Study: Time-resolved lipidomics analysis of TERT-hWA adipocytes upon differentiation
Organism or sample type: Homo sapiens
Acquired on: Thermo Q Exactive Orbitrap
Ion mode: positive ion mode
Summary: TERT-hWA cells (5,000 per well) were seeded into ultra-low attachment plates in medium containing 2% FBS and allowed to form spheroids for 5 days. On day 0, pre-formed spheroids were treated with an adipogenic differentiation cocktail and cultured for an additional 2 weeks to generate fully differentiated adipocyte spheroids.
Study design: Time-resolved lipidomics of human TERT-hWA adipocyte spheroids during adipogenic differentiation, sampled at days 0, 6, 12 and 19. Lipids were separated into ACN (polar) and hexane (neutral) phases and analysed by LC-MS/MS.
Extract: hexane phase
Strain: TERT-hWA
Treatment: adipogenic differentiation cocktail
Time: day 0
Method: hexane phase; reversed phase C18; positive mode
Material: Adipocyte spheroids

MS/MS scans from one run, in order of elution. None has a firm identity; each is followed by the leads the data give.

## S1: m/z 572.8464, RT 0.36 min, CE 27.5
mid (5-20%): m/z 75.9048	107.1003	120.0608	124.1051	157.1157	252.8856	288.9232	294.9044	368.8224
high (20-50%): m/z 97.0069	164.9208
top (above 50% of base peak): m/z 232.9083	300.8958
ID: Likely inorganic or metal-containing ion. Estimated probability 0.80.

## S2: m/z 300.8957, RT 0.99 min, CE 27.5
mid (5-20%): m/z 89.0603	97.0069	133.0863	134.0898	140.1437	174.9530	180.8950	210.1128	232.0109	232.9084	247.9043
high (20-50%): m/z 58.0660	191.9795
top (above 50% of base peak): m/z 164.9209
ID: By mass alone: 89.0603 C4H9O2+. The spectrum may be mixed.

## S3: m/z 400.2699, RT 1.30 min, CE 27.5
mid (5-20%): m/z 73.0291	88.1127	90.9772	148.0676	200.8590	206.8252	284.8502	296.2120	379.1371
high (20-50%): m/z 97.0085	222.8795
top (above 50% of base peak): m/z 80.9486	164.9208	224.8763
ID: By mass alone: 88.1127 C5H14N+, 73.0291 C3H5O2+. The spectrum may be mixed.

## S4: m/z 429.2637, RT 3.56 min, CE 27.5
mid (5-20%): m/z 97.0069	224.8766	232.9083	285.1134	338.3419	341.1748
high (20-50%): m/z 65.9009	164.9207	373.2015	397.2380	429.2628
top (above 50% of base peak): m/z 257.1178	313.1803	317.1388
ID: Candidate ion formulas, none certain: C26H37O5+ (58% of fragment height). Assuming C26H37O5+: main product ions: 317.1388 C18H21O5+, 313.1803 C20H25O3+, 257.1178 C16H17O3+. Neutral losses: CH4O to 397.2380, C4H8 to 373.2015.

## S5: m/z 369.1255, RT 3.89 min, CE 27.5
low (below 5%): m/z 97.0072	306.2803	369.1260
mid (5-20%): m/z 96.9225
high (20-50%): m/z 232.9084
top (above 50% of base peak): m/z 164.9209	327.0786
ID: C21H22O4P+; most likely C21H21O4P as [M+H]+. No structure assigned. Some main peaks are unassigned, so the spectrum may be mixed. The spectrum may be mixed.

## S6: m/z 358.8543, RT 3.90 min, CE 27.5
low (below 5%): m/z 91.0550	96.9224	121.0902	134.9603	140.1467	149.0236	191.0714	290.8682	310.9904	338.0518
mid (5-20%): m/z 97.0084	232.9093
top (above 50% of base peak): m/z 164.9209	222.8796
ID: Likely inorganic or metal-containing ion. Estimated probability 0.80. The spectrum may be mixed.

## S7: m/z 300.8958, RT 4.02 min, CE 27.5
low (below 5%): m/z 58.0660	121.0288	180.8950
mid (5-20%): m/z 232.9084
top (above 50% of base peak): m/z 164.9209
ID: Likely inorganic or metal-containing ion. Estimated probability 0.80.

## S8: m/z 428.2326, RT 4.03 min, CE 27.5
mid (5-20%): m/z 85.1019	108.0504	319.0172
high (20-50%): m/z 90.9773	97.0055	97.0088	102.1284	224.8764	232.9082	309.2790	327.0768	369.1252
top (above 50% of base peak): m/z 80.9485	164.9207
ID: By mass alone: 102.1284 C6H16N+.

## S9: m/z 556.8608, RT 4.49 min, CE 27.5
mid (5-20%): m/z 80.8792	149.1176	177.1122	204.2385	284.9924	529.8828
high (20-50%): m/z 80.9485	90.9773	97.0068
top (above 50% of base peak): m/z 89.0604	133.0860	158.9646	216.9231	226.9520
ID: Likely inorganic or metal-containing ion. Estimated probability 0.80.

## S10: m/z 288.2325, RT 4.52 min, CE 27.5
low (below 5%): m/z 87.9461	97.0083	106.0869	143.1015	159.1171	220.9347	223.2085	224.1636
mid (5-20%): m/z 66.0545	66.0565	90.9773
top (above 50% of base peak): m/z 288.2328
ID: By mass alone: 159.1171 C12H15+.

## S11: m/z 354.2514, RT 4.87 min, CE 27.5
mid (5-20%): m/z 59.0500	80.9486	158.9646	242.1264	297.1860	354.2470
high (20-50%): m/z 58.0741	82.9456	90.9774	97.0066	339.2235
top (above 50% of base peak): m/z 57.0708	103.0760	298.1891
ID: Neutral losses: C4H8 to 298.1891. By mass alone: 103.0760 C5H11O2+.

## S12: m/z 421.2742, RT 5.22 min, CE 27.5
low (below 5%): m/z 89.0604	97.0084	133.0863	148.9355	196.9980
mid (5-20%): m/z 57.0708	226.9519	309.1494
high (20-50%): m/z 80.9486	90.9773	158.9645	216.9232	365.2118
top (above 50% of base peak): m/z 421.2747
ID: Neutral losses: C4H8 to 365.2118. By mass alone: 89.0604 C4H9O2+. The spectrum may be mixed.

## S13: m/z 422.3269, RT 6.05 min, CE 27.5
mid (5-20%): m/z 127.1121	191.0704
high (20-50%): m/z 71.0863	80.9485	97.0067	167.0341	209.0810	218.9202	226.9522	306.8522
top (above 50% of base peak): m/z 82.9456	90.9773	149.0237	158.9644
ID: Fragments: 209.0810 C11H13O4+, 191.0704 C11H11O3+, 167.0341 C8H7O4+, 149.0237 C8H5O3+, 127.1121 C8H15O+, 71.0863 C5H11+. C25H44NO4+; most likely C25H40O4 as [M+NH4]+. No structure assigned. Some main peaks are unassigned, so the spectrum may be mixed.

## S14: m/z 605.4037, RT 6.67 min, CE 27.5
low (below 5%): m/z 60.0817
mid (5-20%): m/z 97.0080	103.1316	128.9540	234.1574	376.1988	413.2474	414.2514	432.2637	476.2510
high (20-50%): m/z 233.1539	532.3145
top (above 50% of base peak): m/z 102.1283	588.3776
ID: Neutral losses: NH3 to 588.3776. By mass alone: 102.1283 C6H16N+.

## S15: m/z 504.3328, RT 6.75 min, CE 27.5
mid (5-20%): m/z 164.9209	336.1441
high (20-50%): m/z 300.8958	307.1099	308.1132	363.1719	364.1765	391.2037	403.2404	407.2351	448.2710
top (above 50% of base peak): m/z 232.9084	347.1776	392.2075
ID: Ion formula C30H48O4P+; adduct and structure open. What was isolated is the M+1 isotope of that ion. The spectrum may be mixed.

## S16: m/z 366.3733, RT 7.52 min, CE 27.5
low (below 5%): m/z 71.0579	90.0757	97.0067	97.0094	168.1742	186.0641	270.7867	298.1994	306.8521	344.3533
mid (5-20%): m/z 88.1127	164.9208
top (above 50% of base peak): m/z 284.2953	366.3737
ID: Candidate ion formulas, none certain: C24H48NO+ (31% of fragment height). By mass alone: 88.1127 C5H14N+.

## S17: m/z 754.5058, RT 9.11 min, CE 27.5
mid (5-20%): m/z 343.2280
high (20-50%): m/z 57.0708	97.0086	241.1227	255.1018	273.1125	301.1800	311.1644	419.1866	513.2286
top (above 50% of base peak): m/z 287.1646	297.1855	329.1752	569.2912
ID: Candidate ion formulas, none certain: C48H68NO6+ (73% of fragment height). Assuming C48H68NO6+: main product ions: 569.2912 C36H41O6+, 329.1752 C20H25O4+, 297.1855 C20H25O2+, 287.1646 C18H23O3+.

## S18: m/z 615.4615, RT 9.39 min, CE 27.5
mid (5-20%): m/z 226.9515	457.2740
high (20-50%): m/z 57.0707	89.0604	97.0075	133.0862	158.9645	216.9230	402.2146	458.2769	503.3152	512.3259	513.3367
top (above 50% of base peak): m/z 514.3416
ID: By mass alone: 133.0862 C6H13O3+, 89.0604 C4H9O2+.

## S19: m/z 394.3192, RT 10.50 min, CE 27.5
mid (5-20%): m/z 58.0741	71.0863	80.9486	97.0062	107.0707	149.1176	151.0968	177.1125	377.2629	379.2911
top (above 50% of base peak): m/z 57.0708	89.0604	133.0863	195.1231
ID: By mass alone: 151.0968 C6H15O4+, 133.0863 C6H13O3+, 89.0604 C4H9O2+. The spectrum may be mixed.

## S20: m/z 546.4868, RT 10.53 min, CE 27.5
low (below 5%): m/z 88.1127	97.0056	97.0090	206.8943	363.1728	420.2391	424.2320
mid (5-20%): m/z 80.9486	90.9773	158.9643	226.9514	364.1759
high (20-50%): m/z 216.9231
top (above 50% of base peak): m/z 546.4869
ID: Ion formula C33H65NNaO3+; adduct and structure open. This ion alone may not settle the call.

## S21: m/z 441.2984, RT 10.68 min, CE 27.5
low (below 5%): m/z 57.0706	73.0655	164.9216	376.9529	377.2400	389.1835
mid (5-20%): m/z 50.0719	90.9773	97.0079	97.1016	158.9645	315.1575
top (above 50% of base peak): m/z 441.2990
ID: Peaks explained: 315.1575 C17H24NaO4+, 97.1016 C7H13+. Ion formula C26H42NaO4+; adduct and structure open.

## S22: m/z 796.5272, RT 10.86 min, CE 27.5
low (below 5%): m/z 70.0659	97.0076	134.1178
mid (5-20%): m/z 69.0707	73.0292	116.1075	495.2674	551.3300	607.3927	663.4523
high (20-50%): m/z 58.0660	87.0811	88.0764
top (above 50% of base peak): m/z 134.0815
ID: By mass alone: 134.0815 C5H12NO3+, 88.0764 C4H10NO+, 87.0811 C5H11O+. The spectrum may be mixed.

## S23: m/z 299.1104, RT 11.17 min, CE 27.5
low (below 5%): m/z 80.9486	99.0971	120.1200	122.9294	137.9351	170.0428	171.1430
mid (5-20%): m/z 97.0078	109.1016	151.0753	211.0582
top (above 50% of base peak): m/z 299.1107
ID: Ion formula C12H20NaO7+; adduct and structure open. This ion alone may not settle the call.

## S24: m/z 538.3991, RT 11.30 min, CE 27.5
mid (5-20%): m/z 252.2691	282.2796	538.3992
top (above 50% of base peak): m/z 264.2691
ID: Candidate ion formulas, none certain: C31H53N3NaO3+ (95% of fragment height). The spectrum may be mixed.

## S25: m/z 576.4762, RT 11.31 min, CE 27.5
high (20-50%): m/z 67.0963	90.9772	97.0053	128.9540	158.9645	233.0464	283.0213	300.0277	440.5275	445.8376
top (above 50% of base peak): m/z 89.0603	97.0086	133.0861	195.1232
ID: Ion formula C34H67KNO3+; adduct and structure open. This ion alone may not settle the call. Some main peaks are unassigned, so the spectrum may be mixed.

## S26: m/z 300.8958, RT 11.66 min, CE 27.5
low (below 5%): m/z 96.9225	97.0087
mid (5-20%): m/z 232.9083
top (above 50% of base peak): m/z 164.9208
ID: Likely inorganic or metal-containing ion. Estimated probability 0.80. The spectrum may be mixed.

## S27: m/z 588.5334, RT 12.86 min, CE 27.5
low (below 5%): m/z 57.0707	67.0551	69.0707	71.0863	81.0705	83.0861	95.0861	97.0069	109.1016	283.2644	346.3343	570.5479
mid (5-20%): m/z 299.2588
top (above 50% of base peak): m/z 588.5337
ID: By mass alone: 95.0861 C7H11+, 83.0861 C6H11+, 81.0705 C6H9+.

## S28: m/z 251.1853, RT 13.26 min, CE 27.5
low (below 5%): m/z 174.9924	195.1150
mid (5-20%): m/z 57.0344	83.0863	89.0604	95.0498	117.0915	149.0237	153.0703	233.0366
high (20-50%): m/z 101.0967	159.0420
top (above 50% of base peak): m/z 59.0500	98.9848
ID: Fragments: 117.0915 C6H13O2+, 101.0967 C6H13O+, 95.0498 C6H7O+, 89.0604 C4H9O2+, 83.0863 C6H11+, 59.0500 C3H7O+. C12H27O5+; most likely C12H26O5 as [M+H]+. No structure assigned. The spectrum may be mixed.

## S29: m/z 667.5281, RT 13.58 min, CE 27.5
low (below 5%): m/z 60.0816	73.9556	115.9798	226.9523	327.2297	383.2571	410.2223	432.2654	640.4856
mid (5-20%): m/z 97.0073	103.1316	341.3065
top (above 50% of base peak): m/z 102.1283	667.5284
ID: Ion formula C41H72NaO5+; adduct and structure open. This ion alone may not settle the call.
